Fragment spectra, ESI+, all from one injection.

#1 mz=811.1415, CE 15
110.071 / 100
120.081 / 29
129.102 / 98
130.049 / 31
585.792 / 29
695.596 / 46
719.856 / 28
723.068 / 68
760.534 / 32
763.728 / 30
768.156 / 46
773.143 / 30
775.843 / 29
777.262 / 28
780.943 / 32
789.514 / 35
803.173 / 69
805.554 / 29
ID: Small ions: 120.081 C8H10N+, 110.071 C5H8N3+. No formula scored well. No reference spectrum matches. The spectrum may be mixed. Elutes at 14.2 min.

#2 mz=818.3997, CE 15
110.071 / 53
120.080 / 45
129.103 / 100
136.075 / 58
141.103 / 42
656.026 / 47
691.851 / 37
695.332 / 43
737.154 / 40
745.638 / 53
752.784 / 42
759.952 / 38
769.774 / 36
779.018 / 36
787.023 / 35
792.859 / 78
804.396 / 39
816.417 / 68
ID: Small ions: 141.103 C7H13N2O+, 129.103 C6H13N2O+, 110.071 C5H8N3+. No formula scored well. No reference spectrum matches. The spectrum may be mixed. Elutes at 14.2 min.

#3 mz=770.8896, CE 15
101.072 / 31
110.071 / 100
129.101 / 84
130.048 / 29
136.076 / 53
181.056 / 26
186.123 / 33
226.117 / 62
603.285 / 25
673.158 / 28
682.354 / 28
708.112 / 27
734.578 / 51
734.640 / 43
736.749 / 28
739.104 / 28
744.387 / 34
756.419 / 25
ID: Small ions: 136.076 C8H10NO+, 110.071 C5H8N3+, 101.072 C4H9N2O+. No formula scored well. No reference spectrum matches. The spectrum may be mixed. Elutes at 14.2 min.

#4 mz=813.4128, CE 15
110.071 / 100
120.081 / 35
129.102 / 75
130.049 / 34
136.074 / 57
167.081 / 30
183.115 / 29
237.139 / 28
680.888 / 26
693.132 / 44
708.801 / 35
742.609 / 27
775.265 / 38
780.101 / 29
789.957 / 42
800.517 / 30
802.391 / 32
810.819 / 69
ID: Small ions: 120.081 C8H10N+, 110.071 C5H8N3+. No formula scored well. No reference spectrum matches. The spectrum may be mixed. Elutes at 14.3 min.

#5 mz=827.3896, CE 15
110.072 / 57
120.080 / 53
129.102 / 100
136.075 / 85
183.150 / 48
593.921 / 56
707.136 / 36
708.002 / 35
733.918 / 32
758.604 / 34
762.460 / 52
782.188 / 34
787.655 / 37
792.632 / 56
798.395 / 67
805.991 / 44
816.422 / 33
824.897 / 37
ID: Small ions: 129.102 C6H13N2O+, 120.080 C8H10N+. No formula scored well. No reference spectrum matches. The spectrum may be mixed. Elutes at 14.4 min.

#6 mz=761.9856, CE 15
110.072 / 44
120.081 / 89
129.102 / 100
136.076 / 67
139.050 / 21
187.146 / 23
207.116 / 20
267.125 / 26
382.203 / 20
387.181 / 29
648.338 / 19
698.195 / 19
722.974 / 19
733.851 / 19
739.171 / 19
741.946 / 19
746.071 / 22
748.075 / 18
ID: Small ions: 139.050 C6H7N2O2+, 136.076 C8H10NO+, 120.081 C8H10N+. No formula scored well. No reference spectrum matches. The spectrum may be mixed. Elutes at 14.5 min.

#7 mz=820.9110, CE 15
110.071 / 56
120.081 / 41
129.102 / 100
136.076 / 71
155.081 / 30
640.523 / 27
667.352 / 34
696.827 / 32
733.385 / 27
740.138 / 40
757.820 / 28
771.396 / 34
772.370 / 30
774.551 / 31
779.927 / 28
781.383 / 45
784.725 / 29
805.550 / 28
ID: Small ions: 136.076 C8H10NO+, 120.081 C8H10N+. No formula scored well. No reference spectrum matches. The spectrum may be mixed. Elutes at 14.6 min.

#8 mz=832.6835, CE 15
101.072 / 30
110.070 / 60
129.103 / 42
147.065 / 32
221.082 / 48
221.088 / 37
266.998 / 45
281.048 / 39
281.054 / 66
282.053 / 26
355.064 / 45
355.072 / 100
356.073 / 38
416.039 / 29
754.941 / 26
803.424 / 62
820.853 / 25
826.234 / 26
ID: Small ions: 129.103 C6H13N2O+, 101.072 C4H9N2O+. No formula scored well. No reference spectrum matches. The spectrum may be mixed. Elutes at 14.7 min.

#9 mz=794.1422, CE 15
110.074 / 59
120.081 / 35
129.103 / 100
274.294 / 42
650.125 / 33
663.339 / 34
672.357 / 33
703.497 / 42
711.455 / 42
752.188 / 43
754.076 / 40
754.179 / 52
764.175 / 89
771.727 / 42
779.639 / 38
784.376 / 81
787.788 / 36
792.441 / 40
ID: Small ions: 129.103 C6H13N2O+, 120.081 C8H10N+. No formula scored well. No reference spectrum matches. The spectrum may be mixed. Elutes at 14.7 min.

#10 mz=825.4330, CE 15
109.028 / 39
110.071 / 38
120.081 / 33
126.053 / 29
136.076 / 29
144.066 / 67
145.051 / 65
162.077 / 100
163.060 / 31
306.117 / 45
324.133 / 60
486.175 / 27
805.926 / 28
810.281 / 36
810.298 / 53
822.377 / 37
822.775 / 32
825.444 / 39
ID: Small ions: 144.066 C6H10NO3+, 120.081 C8H10N+, 110.071 C5H8N3+. No formula scored well. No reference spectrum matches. The spectrum may be mixed. Elutes at 14.9 min.

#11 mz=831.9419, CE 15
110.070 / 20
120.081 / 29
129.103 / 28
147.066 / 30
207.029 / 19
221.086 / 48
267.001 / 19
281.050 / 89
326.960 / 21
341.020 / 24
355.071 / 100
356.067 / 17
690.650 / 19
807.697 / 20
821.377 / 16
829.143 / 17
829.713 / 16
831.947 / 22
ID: Small ions: 129.103 C6H13N2O+, 120.081 C8H10N+. No formula scored well. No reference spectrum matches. The spectrum may be mixed. Elutes at 14.9 min.

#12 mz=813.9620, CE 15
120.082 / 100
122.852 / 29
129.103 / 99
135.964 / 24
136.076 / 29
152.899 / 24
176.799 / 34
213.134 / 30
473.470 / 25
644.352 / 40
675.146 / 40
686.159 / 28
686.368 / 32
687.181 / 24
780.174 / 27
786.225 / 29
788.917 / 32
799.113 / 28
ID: Small ions: 136.076 C8H10NO+, 129.103 C6H13N2O+. No formula scored well. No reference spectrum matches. The spectrum may be mixed. Elutes at 15.1 min.

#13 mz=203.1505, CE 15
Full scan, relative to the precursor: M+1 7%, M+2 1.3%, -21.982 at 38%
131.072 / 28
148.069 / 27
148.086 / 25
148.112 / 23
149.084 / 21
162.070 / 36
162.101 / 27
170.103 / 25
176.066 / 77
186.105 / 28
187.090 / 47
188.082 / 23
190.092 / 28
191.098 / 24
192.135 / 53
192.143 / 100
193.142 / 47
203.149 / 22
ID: No formula scored well. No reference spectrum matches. Elutes at 17.6 min.

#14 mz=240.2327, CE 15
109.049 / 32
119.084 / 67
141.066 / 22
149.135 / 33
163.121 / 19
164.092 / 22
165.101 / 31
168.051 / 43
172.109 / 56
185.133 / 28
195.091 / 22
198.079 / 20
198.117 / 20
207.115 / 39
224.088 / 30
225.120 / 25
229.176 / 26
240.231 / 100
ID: No formula scored well. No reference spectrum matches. The spectrum may be mixed. Elutes at 19.5 min.

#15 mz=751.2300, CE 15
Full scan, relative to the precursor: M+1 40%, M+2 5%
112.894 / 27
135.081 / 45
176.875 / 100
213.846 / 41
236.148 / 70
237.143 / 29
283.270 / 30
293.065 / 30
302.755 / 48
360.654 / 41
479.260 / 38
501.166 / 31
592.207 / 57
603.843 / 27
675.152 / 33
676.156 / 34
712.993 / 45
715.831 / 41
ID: Small ions: 135.081 C9H11O+. No formula scored well. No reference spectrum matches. Elutes at 21.1 min.

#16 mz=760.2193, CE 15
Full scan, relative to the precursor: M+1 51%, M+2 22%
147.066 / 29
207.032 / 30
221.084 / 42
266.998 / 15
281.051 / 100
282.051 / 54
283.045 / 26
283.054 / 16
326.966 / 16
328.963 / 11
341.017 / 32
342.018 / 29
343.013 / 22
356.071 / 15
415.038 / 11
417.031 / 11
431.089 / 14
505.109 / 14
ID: Likely siloxane background ion. (p = 0.95). Elutes at 23.3 min.

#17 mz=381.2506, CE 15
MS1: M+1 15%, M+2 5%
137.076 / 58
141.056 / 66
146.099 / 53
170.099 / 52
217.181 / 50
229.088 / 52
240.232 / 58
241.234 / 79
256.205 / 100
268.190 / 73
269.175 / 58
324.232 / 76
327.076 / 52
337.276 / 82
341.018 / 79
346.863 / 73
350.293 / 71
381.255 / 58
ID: Precursor loses C2H8NO4P to 240.232. No formula scored well. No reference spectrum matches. Elutes at 25.0 min.

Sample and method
Mass spectrometer: Waters SYNAPT G2-S
